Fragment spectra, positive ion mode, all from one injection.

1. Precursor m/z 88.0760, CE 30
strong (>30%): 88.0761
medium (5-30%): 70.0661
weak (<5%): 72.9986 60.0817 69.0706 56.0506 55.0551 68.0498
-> Neutral losses: H2O to 70.0661. It comes off at 15.7 min.

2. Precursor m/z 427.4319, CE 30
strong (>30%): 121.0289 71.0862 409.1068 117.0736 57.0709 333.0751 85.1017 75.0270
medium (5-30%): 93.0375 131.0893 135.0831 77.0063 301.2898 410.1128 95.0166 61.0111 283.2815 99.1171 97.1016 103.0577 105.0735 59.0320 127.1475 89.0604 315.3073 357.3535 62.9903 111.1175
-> Small ions: 111.1175 C8H15+, 99.1171 C7H15+, 97.1016 C7H13+, 89.0604 C4H9O2+, 85.1017 C6H13+, 71.0862 C5H11+. It comes off at 15.7 min.

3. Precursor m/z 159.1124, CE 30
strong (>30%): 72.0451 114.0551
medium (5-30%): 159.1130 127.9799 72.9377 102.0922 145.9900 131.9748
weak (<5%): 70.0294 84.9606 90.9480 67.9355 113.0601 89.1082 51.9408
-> [M+H]+ of C7H14N2O2; best candidate, uncertain: N,N-dimethylmorpholine-4-carboxamide, CN(C)C(=O)N1CCOCC1. Estimated probability 0.55. It comes off at 15.7 min.
Peak formulas, by exact mass: 72.0451 = C3H6NO+ | 102.0922 = C5H12NO+ | 114.0551 = C5H8NO2+ | 159.1130 = precursor
Ranked candidates for C7H14N2O2 [M+H]+: 0.55 N,N-dimethylmorpholine-4-carboxamide, CN(C)C(=O)N1CCOCC1 | 0.45 something else

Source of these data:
Organism or sample type: Homo sapiens
Instrument: Agilent 6545 QTOF
Preparation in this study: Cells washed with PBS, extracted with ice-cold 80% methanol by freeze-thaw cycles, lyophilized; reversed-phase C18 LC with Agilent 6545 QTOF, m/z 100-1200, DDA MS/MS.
Extract: 80% methanol
Genotype: control (empty vector)
Strain: MDA-MB-231
Material: breast cancer cells
Sample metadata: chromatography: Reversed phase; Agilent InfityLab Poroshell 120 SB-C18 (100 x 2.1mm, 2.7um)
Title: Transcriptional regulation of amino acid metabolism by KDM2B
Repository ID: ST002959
